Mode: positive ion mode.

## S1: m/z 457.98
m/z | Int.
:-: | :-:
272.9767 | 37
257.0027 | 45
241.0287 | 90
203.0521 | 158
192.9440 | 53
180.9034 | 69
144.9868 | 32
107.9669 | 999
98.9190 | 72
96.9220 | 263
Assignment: Likely inorganic or metal-containing ion. Retention 4.2 min.

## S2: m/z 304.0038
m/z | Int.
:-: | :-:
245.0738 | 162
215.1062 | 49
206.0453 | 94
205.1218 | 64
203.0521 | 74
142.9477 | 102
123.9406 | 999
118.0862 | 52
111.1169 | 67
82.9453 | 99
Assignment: No confident formula. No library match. Retention 4.2 min.

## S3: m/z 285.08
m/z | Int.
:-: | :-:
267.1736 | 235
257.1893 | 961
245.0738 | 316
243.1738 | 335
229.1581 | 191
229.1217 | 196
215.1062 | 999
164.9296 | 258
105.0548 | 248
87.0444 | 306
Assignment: Low-mass fragments fit 105.0548 C4H9O3+. No confident formula. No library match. Retention 4.3 min.

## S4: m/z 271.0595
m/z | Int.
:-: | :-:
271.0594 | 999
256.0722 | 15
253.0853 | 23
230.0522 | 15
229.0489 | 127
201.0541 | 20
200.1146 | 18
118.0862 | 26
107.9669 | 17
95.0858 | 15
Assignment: Low-mass fragments fit 118.0862 C5H12NO2+. No confident formula. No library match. Retention 4.3 min.

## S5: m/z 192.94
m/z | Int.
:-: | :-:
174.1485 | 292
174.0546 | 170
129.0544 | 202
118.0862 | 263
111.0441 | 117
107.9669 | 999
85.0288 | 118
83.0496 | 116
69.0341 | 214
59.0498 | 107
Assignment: No confident formula. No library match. Retention 4.3 min.

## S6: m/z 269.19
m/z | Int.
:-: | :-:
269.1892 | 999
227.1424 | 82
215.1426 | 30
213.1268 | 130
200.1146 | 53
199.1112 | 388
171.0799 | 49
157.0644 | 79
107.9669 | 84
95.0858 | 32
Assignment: Low-mass fragments fit 171.0799 C12H11O+, 95.0858 C7H11+. No confident formula. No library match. Retention 4.3 min.

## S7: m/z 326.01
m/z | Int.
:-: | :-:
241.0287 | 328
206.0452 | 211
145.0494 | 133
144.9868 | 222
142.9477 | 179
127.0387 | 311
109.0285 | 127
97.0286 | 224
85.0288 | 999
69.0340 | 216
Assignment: Low-mass fragments fit 109.0285 C6H5O2+, 97.0286 C5H5O2+, 85.0288 C4H5O2+. No confident formula. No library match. Retention 4.4 min.

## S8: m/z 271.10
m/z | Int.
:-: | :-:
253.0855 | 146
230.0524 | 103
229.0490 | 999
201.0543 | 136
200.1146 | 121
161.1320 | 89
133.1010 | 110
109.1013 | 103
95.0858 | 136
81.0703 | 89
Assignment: Low-mass fragments fit 161.1320 C12H17+, 133.1010 C10H13+, 109.1013 C8H13+, 95.0858 C7H11+. No confident formula. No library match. Retention 4.5 min.

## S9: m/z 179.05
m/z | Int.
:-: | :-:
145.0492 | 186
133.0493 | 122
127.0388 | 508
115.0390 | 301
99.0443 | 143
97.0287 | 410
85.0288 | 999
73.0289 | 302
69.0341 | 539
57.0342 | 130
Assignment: Low-mass fragments fit 115.0390 C5H7O3+, 99.0443 C5H7O2+. No confident formula. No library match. Retention 4.5 min.

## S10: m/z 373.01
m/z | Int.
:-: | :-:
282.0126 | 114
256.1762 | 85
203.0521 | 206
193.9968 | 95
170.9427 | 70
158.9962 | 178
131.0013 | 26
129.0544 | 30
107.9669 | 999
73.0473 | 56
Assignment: No confident formula. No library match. Retention 4.5 min.

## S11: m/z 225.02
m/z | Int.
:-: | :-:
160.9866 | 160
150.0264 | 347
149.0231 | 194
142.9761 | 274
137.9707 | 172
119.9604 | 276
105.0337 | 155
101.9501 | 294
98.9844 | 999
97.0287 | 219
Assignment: Low-mass fragments fit 97.0287 C5H5O2+. No confident formula. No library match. Retention 4.6 min.

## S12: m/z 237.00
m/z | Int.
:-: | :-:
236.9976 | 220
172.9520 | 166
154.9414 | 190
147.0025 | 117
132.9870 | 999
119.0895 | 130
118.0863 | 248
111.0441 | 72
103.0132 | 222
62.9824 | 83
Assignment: No confident formula. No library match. Retention 4.6 min.

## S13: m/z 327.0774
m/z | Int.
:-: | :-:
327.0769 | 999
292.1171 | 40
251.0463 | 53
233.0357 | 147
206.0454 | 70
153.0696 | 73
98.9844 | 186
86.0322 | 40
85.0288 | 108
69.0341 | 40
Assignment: No confident formula. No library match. Retention 4.6 min.

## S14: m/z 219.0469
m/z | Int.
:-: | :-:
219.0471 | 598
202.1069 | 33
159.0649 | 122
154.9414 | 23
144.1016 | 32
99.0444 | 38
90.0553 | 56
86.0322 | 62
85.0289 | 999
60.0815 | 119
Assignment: No confident formula. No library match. Retention 4.6 min.

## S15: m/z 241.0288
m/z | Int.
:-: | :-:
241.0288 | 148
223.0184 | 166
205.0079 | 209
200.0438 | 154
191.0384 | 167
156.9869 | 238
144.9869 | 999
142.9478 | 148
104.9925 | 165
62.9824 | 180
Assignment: No confident formula. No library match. Retention 4.6 min.

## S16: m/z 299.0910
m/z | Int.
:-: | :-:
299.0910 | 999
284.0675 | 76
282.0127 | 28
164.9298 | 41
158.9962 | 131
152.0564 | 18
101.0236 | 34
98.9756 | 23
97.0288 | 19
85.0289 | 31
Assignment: Low-mass fragments fit 101.0236 C4H5O3+, 97.0288 C5H5O2+. No confident formula. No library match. Retention 4.6 min.

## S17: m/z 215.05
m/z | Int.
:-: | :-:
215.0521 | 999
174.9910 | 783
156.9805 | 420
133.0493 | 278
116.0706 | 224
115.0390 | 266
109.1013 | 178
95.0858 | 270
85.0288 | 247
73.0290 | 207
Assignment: Low-mass fragments fit 116.0706 C5H10NO2+, 115.0390 C5H7O3+, 95.0858 C7H11+. No confident formula. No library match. Retention 4.7 min.

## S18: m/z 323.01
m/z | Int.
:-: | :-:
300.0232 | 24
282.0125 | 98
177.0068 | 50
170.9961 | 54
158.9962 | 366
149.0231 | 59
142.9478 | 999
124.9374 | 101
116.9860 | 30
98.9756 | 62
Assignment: Likely inorganic or metal-containing ion. Retention 4.7 min.

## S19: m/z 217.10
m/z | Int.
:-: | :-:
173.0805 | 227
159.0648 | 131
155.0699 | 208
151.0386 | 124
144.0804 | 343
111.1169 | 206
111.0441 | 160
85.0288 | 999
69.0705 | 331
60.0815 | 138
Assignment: Low-mass fragments fit 111.1169 C8H15+, 111.0441 C6H7O2+. No confident formula. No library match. Retention 4.8 min.

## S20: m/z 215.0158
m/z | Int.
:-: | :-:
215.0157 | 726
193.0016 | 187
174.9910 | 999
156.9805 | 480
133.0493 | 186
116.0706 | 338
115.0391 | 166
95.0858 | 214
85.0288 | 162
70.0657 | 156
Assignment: Low-mass fragments fit 115.0391 C5H7O3+. No confident formula. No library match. Retention 4.8 min.

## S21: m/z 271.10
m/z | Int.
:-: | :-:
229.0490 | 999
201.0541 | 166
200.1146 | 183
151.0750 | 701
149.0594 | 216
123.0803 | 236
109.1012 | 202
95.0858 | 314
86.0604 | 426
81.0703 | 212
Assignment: Low-mass fragments fit 123.0803 C8H11O+, 109.1012 C8H13+, 95.0858 C7H11+, 86.0604 C4H8NO+. No confident formula. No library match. Retention 5.1 min.

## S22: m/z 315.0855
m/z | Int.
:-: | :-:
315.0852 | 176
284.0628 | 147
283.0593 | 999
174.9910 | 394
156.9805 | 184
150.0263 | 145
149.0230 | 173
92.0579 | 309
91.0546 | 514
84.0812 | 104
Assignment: Low-mass fragments fit 91.0546 C7H7+. Often a marker: 91.0546 (benzyl or tropylium); isomers are possible. No confident formula. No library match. Retention 5.1 min.

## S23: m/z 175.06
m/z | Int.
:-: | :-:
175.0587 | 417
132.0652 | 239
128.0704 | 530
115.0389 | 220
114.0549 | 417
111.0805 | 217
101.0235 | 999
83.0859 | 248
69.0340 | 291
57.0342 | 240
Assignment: Low-mass fragments fit 115.0389 C5H7O3+, 114.0549 C5H8NO2+, 101.0235 C4H5O3+. No confident formula. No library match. Retention 5.3 min.

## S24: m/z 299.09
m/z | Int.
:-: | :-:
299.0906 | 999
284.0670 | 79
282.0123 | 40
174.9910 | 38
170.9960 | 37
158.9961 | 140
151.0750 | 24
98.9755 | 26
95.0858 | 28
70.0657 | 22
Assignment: Low-mass fragments fit 95.0858 C7H11+. No confident formula. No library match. Retention 5.3 min.

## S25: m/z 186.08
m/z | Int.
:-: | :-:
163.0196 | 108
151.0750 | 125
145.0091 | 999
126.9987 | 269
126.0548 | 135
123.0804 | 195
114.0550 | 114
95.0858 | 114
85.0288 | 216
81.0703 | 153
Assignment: Low-mass fragments fit 123.0804 C8H11O+, 95.0858 C7H11+. No confident formula. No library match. Retention 5.4 min.

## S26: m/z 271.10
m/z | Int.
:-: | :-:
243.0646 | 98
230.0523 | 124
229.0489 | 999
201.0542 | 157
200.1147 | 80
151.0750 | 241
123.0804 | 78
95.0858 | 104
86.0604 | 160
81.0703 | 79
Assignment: Low-mass fragments fit 123.0804 C8H11O+, 95.0858 C7H11+, 86.0604 C4H8NO+. No confident formula. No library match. Retention 5.5 min.

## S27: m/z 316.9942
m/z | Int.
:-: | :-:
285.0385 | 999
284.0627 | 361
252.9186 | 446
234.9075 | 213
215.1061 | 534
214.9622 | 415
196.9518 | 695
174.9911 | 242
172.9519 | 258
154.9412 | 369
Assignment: No confident formula. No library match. Retention 5.6 min.

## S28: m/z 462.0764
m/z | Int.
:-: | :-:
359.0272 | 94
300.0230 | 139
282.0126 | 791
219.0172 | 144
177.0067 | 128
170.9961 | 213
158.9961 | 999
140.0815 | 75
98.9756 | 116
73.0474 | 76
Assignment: Low-mass fragments fit 140.0815 C6H10N3O+. No confident formula. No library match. Retention 5.7 min.

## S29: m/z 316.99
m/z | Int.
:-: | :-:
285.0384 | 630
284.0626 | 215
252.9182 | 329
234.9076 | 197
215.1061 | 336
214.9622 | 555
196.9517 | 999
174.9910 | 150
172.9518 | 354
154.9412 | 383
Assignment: No confident formula. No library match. Retention 5.9 min.

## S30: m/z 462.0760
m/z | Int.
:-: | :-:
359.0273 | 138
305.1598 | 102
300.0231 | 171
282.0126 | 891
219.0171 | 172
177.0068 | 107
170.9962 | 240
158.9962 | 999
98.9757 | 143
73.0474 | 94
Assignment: No confident formula. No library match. Retention 6.1 min.

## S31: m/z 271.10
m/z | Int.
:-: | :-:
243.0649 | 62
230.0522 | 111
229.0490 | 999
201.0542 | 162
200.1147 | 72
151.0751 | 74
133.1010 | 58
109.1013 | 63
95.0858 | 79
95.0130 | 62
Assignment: Low-mass fragments fit 151.0751 C9H11O2+, 133.1010 C10H13+, 109.1013 C8H13+, 95.0858 C7H11+, 95.0130 C5H3O2+. No confident formula. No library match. Retention 6.2 min.

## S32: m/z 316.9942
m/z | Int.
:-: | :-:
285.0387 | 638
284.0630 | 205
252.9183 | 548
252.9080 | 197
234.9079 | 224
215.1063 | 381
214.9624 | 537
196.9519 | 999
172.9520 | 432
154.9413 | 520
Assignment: No confident formula. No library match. Retention 6.3 min.

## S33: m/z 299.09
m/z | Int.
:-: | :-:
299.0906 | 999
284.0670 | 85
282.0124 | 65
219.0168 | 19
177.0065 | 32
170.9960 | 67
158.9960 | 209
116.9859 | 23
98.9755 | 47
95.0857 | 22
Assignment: Low-mass fragments fit 95.0857 C7H11+. No confident formula. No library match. Retention 6.7 min.

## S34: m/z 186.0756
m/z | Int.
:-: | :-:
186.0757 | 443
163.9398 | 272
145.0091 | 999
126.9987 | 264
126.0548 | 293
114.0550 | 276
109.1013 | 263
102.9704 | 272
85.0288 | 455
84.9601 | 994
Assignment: Low-mass fragments fit 126.0548 C6H8NO2+, 114.0550 C5H8NO2+. No confident formula. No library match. Retention 6.9 min.

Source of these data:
Species: Aspergillus wentii
Mass spectrometer: Q Exactive
Study design: Fungal artificial chromosome mass spectrometry (FAC-MS) study in which Aspergillus species extracts are used to detect metabolites from heterologously expressed biosynthetic gene clusters. Runs cover A. aculeatus, A. terreus and A. wentii, four each.
Project: FAC-MS A terreus
